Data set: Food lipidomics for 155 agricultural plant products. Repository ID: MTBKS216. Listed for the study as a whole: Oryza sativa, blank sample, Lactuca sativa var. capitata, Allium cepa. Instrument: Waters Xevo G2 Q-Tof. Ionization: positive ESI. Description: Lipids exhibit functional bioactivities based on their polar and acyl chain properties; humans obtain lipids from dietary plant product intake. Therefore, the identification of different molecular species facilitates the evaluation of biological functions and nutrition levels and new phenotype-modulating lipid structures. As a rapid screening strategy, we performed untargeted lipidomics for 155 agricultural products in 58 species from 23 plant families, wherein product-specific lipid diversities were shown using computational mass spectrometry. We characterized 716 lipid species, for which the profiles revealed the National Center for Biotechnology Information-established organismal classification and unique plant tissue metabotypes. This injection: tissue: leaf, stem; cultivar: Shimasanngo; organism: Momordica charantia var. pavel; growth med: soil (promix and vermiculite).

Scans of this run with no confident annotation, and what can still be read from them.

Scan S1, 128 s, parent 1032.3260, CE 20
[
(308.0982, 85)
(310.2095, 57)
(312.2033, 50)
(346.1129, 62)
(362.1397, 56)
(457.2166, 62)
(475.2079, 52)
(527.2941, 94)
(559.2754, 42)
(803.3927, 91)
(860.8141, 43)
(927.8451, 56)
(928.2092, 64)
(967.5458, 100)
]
Likely multiply charged ion. Another ion of the same compound would help confirm this. Estimated probability 0.90. The spectrum may be mixed.

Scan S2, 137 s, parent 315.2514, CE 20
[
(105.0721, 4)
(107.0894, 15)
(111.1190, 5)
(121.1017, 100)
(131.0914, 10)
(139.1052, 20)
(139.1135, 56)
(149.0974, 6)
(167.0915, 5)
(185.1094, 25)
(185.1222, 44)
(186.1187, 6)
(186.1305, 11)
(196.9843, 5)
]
The ion is C18H35O4+. This scan alone may not settle the call. Some main peaks are unassigned, so the spectrum may be mixed.

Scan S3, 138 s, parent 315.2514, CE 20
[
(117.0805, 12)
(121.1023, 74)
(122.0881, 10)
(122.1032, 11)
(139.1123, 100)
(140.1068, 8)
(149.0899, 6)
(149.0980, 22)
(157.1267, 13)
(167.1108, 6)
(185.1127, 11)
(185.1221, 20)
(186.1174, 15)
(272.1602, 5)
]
The ion is C18H35O4+. This scan alone may not settle the call.

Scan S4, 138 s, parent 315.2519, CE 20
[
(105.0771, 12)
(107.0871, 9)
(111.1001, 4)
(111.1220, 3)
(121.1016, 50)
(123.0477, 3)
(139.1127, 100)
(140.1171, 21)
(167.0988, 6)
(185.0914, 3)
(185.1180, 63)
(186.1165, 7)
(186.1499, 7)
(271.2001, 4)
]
[M+H]+ of C18H34O4; best candidate, uncertain: Dibutyl sebacate, CCCCOC(=O)CCCCCCCCC(=O)OCCCC. This scan alone may not settle the call. Estimated probability 0.51.
Ranked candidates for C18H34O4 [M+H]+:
Dibutyl sebacate, CCCCOC(=O)CCCCCCCCC(=O)OCCCC (0.51)
10-octoxy-10-oxodecanoic acid, CCCCCCCCOC(=O)CCCCCCCCC(=O)O (0.05)
bis(2-methylpropyl) decanedioate, CC(C)COC(=O)CCCCCCCCC(=O)OCC(C)C (0.04)
other (0.40)
Assigned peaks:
139.1127 = C9H15O+ (C9H20O3 lost)
185.1180 = C10H17O3+ (C8H18O lost)

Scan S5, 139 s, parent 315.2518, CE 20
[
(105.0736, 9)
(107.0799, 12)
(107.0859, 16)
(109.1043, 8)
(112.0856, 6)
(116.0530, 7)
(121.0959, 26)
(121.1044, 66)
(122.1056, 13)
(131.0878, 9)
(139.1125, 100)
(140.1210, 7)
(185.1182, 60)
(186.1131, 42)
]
The ion is C18H35O4+. Class: Fatty Acyls. This scan alone may not settle the call. Estimated probability 0.95.
Ranked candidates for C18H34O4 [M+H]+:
Dibutyl sebacate, CCCCOC(=O)CCCCCCCCC(=O)OCCCC (0.24)
10-octoxy-10-oxodecanoic acid, CCCCCCCCOC(=O)CCCCCCCCC(=O)O (0.03)
other (0.73)
Assigned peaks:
107.0859 = C8H11+
139.1125 = C9H15O+ (C9H20O3 lost)
185.1182 = C10H17O3+ (C8H18O lost)

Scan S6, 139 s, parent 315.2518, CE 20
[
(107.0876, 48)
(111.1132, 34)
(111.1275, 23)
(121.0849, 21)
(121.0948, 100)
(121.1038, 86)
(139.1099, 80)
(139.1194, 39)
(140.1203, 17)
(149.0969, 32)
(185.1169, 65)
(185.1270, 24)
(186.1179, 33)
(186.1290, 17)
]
The ion is C18H35O4+. This scan alone may not settle the call. Some main peaks are unassigned, so the spectrum may be mixed.

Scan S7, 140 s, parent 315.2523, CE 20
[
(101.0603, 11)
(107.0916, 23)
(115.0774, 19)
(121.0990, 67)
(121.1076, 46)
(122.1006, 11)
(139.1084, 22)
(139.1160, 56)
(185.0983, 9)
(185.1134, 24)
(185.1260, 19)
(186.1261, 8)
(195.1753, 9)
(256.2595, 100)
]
The ion is C18H35O4+. This scan alone may not settle the call. Some main peaks are unassigned, so the spectrum may be mixed.

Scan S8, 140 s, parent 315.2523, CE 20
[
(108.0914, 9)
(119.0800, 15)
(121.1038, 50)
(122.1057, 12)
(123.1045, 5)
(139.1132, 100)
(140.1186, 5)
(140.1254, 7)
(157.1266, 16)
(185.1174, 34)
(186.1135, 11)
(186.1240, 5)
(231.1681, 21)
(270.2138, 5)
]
The ion is C18H35O4+. This scan alone may not settle the call.

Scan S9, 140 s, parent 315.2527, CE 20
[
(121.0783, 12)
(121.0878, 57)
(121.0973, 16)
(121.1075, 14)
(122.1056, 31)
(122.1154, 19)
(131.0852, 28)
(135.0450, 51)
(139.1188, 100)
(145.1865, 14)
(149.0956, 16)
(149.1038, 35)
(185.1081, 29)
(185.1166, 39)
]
The ion is C18H35O4+. This scan alone may not settle the call. Some main peaks are unassigned, so the spectrum may be mixed.

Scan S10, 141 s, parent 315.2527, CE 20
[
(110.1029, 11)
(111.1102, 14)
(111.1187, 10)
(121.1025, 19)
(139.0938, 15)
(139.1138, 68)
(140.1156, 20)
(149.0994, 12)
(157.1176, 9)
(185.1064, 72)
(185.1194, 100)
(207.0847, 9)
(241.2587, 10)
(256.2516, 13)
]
The ion is C18H35O4+. This scan alone may not settle the call. Some main peaks are unassigned, so the spectrum may be mixed.

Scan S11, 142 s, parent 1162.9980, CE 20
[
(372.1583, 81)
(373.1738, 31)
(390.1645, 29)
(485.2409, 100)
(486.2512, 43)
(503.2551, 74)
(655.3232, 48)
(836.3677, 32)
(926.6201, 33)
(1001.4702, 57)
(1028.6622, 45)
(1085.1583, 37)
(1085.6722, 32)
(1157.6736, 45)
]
Likely multiply charged ion. Another ion of the same compound would help confirm this. Estimated probability 0.90. The spectrum may be mixed.

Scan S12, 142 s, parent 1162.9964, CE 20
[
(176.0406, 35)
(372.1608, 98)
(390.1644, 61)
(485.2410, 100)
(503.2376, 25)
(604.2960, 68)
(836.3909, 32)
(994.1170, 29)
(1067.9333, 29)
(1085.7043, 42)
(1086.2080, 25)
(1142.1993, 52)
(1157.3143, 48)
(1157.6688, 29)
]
Likely multiply charged ion. Another ion of the same compound would help confirm this. Estimated probability 0.90. The spectrum may be mixed.

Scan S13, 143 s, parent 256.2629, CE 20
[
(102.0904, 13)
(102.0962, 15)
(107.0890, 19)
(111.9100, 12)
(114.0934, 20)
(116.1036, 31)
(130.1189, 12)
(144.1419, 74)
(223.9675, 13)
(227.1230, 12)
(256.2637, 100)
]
C16H34NO+; most likely C16H33NO as [M+H]+. No structure assigned. Some main peaks are unassigned, so the spectrum may be mixed.

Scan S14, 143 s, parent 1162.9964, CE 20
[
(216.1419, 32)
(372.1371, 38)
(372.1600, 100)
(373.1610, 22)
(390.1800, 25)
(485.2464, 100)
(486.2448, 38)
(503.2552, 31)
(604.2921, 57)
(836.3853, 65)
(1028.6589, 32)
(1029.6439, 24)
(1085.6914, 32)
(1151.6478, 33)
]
Likely multiply charged ion. Another ion of the same compound would help confirm this. Estimated probability 0.90. The spectrum may be mixed.

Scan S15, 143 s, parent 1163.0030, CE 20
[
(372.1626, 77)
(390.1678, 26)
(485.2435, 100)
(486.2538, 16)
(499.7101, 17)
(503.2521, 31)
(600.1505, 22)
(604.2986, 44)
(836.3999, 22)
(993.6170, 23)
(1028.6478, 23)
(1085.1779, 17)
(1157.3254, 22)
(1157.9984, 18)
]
Likely multiply charged ion. Another ion of the same compound would help confirm this. Estimated probability 0.90. The spectrum may be mixed.

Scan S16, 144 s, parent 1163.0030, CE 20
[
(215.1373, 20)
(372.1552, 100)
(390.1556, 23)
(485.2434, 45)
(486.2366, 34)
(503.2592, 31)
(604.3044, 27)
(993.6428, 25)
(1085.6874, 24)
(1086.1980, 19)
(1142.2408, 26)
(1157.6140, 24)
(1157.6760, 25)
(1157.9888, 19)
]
Likely multiply charged ion. Another ion of the same compound would help confirm this. Estimated probability 0.90. The spectrum may be mixed.

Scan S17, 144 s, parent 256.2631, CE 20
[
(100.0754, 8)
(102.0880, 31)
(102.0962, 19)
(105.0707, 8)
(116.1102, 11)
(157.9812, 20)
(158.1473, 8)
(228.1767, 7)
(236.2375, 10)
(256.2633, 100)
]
Ion formula probably C16H34NO+.

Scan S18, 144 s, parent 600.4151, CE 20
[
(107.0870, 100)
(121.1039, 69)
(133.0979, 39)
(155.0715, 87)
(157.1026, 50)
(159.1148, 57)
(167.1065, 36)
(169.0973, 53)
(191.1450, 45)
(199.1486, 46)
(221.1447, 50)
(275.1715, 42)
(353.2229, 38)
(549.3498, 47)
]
Unassigned.

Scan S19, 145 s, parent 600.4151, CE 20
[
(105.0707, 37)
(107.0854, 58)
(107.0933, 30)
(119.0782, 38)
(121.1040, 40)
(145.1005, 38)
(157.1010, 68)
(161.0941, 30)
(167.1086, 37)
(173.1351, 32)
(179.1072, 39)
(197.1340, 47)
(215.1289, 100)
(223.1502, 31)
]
Small ions: 157.1010 C12H13+, 145.1005 C11H13+, 107.0854 C8H11+, 105.0707 C8H9+.

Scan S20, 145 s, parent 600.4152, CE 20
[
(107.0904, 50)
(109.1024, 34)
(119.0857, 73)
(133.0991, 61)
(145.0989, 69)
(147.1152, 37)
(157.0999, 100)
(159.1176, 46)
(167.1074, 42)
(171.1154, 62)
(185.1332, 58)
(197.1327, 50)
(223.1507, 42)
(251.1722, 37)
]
Small ions: 167.1074 C10H15O2+, 159.1176 C12H15+, 119.0857 C9H11+.

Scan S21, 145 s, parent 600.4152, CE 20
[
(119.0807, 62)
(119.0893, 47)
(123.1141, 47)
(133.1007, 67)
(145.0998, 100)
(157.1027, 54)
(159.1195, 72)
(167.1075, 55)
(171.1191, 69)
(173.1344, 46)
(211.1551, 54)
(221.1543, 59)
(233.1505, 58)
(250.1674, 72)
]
Small ions: 167.1075 C10H15O2+, 133.1007 C10H13+, 119.0807 C4H11N2O2+.

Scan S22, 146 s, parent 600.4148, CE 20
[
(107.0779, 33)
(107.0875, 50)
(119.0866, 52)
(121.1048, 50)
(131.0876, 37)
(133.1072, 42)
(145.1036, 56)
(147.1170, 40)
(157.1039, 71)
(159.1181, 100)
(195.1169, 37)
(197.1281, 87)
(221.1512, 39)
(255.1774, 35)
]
Small ions: 147.1170 C11H15+.

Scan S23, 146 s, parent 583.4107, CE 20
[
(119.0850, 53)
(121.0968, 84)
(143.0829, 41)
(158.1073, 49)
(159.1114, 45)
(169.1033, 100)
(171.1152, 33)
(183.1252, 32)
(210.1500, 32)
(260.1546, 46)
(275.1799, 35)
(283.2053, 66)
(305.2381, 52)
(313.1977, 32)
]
Ion formula probably C40H55O3+. This scan alone may not settle the call. Some main peaks are unassigned, so the spectrum may be mixed.

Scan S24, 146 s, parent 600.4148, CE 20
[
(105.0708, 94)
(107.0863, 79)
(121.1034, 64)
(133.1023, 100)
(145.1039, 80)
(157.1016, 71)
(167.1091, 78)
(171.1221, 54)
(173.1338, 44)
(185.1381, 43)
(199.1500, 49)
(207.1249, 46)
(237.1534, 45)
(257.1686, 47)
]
Small ions: 157.1016 C12H13+, 107.0863 C8H11+.

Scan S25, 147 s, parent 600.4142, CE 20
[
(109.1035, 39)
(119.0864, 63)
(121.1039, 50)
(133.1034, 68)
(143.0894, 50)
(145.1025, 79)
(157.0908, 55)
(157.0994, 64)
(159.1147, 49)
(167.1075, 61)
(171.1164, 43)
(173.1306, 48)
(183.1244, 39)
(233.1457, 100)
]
Small ions: 171.1164 C13H15+, 167.1075 C10H15O2+, 119.0864 C9H11+.

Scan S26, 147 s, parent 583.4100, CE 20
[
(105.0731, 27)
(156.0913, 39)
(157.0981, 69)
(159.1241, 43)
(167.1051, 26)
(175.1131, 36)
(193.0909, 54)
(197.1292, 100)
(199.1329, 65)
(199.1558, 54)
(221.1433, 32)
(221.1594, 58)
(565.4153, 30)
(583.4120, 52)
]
Ion formula probably C40H55O3+. This scan alone may not settle the call. Some main peaks are unassigned, so the spectrum may be mixed.

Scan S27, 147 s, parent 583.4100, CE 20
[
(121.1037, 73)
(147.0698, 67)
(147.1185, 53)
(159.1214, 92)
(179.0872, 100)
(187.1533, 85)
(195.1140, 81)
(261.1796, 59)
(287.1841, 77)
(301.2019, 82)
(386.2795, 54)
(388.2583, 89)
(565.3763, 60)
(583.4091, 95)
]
No annotation.

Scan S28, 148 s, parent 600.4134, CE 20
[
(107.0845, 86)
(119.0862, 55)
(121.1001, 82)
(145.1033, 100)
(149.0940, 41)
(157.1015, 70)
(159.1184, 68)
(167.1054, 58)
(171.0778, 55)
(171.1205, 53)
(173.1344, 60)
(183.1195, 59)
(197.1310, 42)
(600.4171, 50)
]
Small ions: 157.1015 C12H13+, 119.0862 C9H11+.

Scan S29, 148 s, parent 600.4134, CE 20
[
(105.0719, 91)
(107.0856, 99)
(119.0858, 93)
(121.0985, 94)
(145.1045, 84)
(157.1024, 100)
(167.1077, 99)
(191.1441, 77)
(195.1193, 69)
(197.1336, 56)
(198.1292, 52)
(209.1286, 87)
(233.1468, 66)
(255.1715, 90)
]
Small ions: 119.0858 C9H11+, 107.0856 C8H11+.
